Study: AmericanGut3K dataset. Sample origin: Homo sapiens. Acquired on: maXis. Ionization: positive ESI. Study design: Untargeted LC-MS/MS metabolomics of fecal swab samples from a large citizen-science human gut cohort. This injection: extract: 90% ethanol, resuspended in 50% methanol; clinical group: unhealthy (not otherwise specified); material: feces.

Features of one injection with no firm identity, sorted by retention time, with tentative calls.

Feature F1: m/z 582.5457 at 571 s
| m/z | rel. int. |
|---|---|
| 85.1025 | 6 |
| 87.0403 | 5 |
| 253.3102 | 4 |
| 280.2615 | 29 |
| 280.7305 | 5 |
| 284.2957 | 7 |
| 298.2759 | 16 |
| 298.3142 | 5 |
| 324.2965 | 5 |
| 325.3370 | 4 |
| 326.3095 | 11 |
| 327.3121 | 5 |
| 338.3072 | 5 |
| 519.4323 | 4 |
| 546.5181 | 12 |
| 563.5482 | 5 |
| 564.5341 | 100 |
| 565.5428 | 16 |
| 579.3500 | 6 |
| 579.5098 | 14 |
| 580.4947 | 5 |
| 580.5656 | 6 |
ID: Losses from the precursor: H2O to 564.5341. Main product ions: 564.5341 C36H70NO3+, 284.2957 C18H38NO+. Likely the lipid Cer 36:1;O3 (C36H71NO4, [M+H]+). Confidence 0.75.

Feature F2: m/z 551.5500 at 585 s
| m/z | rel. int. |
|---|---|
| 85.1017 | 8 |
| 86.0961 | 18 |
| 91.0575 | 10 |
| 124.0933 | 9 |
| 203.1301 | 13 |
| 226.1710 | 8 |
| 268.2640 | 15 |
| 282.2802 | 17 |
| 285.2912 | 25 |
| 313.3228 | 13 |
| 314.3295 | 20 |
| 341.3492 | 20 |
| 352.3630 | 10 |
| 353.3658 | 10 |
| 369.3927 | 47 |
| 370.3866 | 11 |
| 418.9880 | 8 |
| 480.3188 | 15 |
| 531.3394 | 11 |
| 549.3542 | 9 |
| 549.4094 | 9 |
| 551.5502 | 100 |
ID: The ion is C35H71N2O2+. A better scan would help confirm this.

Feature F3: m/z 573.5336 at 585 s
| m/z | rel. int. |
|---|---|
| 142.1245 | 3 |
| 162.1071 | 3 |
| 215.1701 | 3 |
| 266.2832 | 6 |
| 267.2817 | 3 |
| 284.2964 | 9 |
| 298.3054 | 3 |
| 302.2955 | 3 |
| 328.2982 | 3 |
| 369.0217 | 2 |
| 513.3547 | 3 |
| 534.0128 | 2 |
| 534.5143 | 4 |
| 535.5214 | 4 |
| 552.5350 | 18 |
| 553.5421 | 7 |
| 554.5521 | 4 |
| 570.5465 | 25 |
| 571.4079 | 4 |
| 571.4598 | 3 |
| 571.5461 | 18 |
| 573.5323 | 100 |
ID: The ion is C35H70N2NaO2+. This ion alone may not settle the call.

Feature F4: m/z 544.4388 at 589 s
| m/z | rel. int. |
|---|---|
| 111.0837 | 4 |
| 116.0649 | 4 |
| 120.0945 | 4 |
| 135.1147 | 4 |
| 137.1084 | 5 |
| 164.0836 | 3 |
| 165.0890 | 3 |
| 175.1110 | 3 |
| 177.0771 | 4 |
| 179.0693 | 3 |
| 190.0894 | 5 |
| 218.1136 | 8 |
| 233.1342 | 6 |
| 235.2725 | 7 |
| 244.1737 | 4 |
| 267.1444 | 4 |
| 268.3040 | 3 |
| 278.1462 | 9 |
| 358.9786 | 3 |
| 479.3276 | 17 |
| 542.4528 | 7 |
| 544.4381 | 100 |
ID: Best ion formula, uncertain: C34H58NO4+. A better scan would help confirm this.
